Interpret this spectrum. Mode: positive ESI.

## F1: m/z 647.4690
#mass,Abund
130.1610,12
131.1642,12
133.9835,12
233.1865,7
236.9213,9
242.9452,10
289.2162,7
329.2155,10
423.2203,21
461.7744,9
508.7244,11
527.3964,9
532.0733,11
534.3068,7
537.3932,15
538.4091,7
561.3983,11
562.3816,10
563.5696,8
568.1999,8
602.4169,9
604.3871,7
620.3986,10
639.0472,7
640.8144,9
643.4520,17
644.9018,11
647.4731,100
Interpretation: Losses from the precursor: C2H7N to 602.4169. Low-mass fragments fit 130.1610 C8H20N+. It comes off at 7.4 min.

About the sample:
Acquired on: maXis
Preparation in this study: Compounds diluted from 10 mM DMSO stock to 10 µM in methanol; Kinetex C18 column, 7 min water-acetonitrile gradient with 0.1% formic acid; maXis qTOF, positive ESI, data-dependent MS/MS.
Run details: method: Bruker maXis qTOF, positive ESI, C18 reversed phase LC-MS/MS; material: natural product library compound MLS001141300; run type: standard
Project: NIH Natural Products Library
